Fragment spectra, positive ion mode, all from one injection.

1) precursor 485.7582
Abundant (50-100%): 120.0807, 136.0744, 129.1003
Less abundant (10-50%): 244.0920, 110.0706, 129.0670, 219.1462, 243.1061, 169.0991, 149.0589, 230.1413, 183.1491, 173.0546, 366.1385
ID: Low-mass fragments fit 173.0546 C6H9N2O4+, 120.0807 C8H10N+, 110.0706 C5H8N3+. Commonly read as 120.0807 (phenylalanine immonium), 110.0706 (histidine immonium), though other structures fit. Formula: undetermined. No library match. It comes off at 3.4 min.

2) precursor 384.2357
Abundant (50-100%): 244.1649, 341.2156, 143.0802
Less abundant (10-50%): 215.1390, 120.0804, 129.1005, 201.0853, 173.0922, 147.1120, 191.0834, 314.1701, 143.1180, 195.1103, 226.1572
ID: Low-mass fragments fit 147.1120 C6H15N2O2+, 143.1180 C7H15N2O+, 143.0802 C6H11N2O2+, 120.0804 C8H10N+. Commonly read as 120.0804 (phenylalanine immonium), though other structures fit. Formula: undetermined. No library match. It comes off at 3.5 min.

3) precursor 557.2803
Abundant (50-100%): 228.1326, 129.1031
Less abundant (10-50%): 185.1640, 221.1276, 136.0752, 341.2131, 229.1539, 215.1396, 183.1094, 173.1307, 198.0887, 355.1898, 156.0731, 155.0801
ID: Formula: undetermined. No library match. It comes off at 3.8 min.

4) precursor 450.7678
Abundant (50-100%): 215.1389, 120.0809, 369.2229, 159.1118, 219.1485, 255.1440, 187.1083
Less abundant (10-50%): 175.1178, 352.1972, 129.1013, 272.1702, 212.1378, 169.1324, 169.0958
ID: Low-mass fragments fit 120.0809 C8H10N+. Commonly read as 120.0809 (phenylalanine immonium), though other structures fit. Formula: undetermined. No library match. It comes off at 3.8 min.

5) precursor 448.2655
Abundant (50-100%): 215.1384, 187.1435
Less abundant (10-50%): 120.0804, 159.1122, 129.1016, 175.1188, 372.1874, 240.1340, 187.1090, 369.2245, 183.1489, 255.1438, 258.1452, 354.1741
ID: Low-mass fragments fit 120.0804 C8H10N+. Commonly read as 120.0804 (phenylalanine immonium), though other structures fit. Candidate ion formulas, none certain: C20H38N3O8+ 0.11. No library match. It comes off at 3.8 min.

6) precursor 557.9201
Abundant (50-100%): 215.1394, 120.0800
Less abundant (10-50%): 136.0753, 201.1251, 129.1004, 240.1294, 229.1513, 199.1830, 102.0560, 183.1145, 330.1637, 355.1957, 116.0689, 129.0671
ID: Low-mass fragments fit 120.0800 C8H10N+. Commonly read as 120.0800 (phenylalanine immonium), though other structures fit. Formula: undetermined. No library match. It comes off at 3.9 min.

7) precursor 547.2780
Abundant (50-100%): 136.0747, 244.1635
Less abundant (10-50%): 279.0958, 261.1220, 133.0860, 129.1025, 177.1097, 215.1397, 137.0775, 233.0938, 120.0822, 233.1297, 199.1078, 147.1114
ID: Low-mass fragments fit 147.1114 C6H15N2O2+, 133.0860 C6H13O3+, 129.1025 C6H13N2O+. Commonly read as 133.0860 (polyethylene glycol unit), though other structures fit. Formula: undetermined. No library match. It comes off at 3.9 min.

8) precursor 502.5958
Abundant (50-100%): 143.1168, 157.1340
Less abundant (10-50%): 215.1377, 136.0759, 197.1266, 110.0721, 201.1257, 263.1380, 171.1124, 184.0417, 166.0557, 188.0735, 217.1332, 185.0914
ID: Low-mass fragments fit 157.1340 C8H17N2O+, 136.0759 C8H10NO+. Commonly read as 136.0759 (tyrosine immonium), though other structures fit. Formula: undetermined. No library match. It comes off at 4.3 min.

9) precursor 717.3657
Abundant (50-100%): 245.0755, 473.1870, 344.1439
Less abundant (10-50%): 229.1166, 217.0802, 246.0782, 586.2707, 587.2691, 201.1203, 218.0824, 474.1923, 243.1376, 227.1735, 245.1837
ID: Ion formula probably C31H53N6O13+. It comes off at 4.3 min.
Peaks:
473.1870: C19H29N4O10+
245.0755: C9H13N2O6+
243.1376: C16H19O2+
229.1166: C10H17N2O4+
Structure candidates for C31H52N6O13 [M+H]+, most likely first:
0.09 CC(C)CC(NC(=O)C(CC(=O)O)NC(=O)C(CC(C)C)NC(=O)C(CCC(=O)O)NC(=O)C(CC(C)C)NC(=O)C(N)CC(=O)O)C(=O)O
0.07 CCC(C)C(NC(=O)C(NC(=O)C(CCC(=O)O)NC(=O)C(CC(=O)O)NC(=O)C(CC(C)C)NC(=O)C(N)CC(=O)O)C(C)CC)C(=O)O (in silico)
0.84 other

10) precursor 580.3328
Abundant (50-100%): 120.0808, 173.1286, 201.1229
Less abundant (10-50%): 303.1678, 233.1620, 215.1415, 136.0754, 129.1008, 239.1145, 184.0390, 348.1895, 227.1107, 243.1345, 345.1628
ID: Low-mass fragments fit 120.0808 C8H10N+. Commonly read as 120.0808 (phenylalanine immonium), though other structures fit. Formula: undetermined. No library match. It comes off at 4.4 min.

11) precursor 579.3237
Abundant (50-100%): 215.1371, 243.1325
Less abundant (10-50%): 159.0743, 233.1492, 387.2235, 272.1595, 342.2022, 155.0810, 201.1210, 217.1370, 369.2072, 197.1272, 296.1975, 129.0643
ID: Formula: undetermined. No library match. It comes off at 4.5 min.

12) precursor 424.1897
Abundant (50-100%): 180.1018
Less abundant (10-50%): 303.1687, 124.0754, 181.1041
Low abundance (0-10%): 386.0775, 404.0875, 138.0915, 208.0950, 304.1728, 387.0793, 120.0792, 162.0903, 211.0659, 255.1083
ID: Candidate ion formulas, none certain: C20H30N3O5S+ 0.14. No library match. It comes off at 4.5 min.

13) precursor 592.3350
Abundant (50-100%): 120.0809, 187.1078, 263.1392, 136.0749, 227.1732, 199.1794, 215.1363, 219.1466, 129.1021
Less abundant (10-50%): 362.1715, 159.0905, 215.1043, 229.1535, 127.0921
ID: Likely formula C29H45N5O8 ([M+H]+, ion C29H46N5O8+). This scan alone may not settle the call. It comes off at 4.5 min.
Peaks:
263.1392: C14H19N2O3+
229.1535: C11H21N2O3+
215.1043: C12H13N3O+•
199.1794: C11H23N2O+
187.1078: C8H15N2O3+
159.0905: C10H11N2+
136.0749: C8H10NO+
129.1021: C6H13N2O+
120.0809: C8H10N+

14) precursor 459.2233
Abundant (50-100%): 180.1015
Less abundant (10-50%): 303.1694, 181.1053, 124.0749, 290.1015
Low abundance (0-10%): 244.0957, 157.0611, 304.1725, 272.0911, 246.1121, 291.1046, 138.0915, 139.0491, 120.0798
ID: Candidate ion formulas, none certain: C23H31N4O6+ 0.20. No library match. It comes off at 4.6 min.

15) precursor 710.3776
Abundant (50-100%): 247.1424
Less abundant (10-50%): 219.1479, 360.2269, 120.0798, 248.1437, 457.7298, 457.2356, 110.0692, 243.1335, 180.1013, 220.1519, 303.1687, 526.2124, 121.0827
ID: Low-mass fragments fit 120.0798 C8H10N+. Commonly read as 120.0798 (phenylalanine immonium), though other structures fit. Formula: undetermined. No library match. It comes off at 4.7 min.

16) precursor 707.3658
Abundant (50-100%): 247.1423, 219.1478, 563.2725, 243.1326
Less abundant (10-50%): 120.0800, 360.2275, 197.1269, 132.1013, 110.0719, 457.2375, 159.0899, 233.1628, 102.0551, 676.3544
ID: Low-mass fragments fit 120.0800 C8H10N+, 102.0551 C4H8NO2+. Commonly read as 120.0800 (phenylalanine immonium), though other structures fit. Formula: undetermined. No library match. It comes off at 4.7 min.

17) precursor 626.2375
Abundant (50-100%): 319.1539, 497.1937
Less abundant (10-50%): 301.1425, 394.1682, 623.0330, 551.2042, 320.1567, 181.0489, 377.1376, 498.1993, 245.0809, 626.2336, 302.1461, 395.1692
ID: Losses from the precursor: C2H5NO2 to 551.2042, C5H7NO3 to 497.1937. Formula: undetermined. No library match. It comes off at 4.7 min.

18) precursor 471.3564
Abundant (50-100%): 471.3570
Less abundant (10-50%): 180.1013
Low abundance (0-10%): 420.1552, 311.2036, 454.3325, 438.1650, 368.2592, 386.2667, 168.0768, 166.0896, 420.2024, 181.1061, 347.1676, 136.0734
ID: Formula: undetermined. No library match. It comes off at 4.8 min.

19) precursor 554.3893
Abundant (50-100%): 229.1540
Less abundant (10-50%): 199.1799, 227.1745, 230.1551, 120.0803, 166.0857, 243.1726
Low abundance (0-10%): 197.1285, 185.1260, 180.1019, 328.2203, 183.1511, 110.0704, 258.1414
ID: Likely formula C28H51N5O6 ([M+H]+, ion C28H52N5O6+). This scan alone may not settle the call. It comes off at 4.8 min.
Peaks:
328.2203: C16H30N3O4+
258.1414: C6H20N5O6+
243.1726: C17H23O+
229.1540: C11H21N2O3+
227.1745: C12H23N2O2+
199.1799: C11H23N2O+
197.1285: C10H17N2O2+
180.1019: C10H14NO2+
166.0857: C9H12NO2+
120.0803: C8H10N+
110.0704: C5H8N3+

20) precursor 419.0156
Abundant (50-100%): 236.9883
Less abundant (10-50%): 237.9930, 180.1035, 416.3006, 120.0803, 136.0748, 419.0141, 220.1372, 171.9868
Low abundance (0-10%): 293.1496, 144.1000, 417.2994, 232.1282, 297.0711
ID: Low-mass fragments fit 120.0803 C8H10N+. Formula: undetermined. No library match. It comes off at 4.9 min.

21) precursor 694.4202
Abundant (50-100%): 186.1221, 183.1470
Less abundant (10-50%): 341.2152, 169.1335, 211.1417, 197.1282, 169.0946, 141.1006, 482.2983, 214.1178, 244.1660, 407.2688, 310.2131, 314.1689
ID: Low-mass fragments fit 169.1335 C9H17N2O+. Formula: undetermined. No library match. It comes off at 4.9 min.

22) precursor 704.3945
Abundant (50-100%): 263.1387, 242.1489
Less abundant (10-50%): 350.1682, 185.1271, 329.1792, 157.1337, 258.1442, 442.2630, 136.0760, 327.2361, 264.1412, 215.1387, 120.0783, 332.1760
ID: Likely formula C34H53N7O9 ([M+H]+, ion C34H54N7O9+). This scan alone may not settle the call. It comes off at 4.9 min.
Peaks:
263.1387: C14H19N2O3+
242.1489: C11H20N3O3+
215.1387: C10H19N2O3+
185.1271: C9H17N2O2+
157.1337: C8H17N2O+
136.0760: C8H10NO+

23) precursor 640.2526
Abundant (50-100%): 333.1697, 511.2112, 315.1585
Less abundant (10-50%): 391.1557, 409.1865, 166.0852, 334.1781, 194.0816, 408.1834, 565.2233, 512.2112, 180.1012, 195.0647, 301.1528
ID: Losses from the precursor: C5H7NO3 to 511.2112. Formula: undetermined. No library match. It comes off at 5.0 min.

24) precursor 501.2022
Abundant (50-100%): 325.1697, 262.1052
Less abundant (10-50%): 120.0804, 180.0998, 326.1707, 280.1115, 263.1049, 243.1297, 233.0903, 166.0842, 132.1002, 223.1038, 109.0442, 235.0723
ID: Losses from the precursor: C6H8O6 to 325.1697. Low-mass fragments fit 120.0804 C8H10N+. Commonly read as 120.0804 (phenylalanine immonium), though other structures fit. Formula: undetermined. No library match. It comes off at 5.0 min.

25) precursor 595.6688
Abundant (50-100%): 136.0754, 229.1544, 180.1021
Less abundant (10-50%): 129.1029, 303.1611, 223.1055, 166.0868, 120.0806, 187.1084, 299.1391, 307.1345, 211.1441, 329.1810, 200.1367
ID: Low-mass fragments fit 120.0806 C8H10N+. Commonly read as 120.0806 (phenylalanine immonium), though other structures fit. Formula: undetermined. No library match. It comes off at 5.0 min.

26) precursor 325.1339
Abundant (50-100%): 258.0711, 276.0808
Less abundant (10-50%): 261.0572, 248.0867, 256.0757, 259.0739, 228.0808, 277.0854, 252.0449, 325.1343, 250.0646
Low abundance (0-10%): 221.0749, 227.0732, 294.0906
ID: Tentatively CNCCCC1(c2ccc(F)cc2)OC(=O)c2cc(C#N)ccc21 (C19H17FN2O2, [M+H]+). Likely class: Benzene and substituted derivatives. It comes off at 5.0 min.
Peaks:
325.1343: C19H18FN2O2+ (precursor)
294.0906: C18H13FNO2+ (CH5N lost)
276.0808: C18H11FNO+ (CH7NO lost)
261.0572: C17H8FNO+•
258.0711: C18H9FN+ (CH9NO2 lost)
256.0757: C15H11FNO2+ (C4H7N lost)
252.0449: C15H7FNO2+ (C4H11N lost)
250.0646: C16H9FNO+ (C3H9NO lost)
248.0867: C17H11FN+ (C2H7NO2 lost)
221.0749: C16H10F+
Structure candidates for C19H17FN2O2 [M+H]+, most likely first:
0.54 CNCCCC1(c2ccc(F)cc2)OC(=O)c2cc(C#N)ccc21
0.46 other

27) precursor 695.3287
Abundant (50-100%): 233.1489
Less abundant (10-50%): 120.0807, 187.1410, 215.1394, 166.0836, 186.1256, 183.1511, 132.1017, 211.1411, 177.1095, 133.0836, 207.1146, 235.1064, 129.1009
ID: Low-mass fragments fit 120.0807 C8H10N+. Commonly read as 120.0807 (phenylalanine immonium), though other structures fit. Formula: undetermined. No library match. It comes off at 5.1 min.

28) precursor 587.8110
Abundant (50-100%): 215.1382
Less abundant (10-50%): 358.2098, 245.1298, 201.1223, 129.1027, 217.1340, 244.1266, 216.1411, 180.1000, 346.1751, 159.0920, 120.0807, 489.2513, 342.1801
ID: Low-mass fragments fit 129.1027 C6H13N2O+, 120.0807 C8H10N+. Formula: undetermined. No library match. It comes off at 5.1 min.

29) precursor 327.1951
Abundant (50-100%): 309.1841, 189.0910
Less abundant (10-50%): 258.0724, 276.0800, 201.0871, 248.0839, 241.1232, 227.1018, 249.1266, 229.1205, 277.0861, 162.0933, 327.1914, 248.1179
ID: The ion is C21H27O3+. Much of the strong signal is not assigned to this ion. It comes off at 5.1 min.

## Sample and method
Organisms in the study include: Homo sapiens, Rattus norvegicus
Mass spectrometer: maXis
Preparation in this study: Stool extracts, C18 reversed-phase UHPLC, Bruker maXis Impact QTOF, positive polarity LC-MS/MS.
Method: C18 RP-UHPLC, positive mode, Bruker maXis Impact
Material: stool
Project: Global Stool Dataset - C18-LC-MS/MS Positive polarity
Keywords: Stool
Accession: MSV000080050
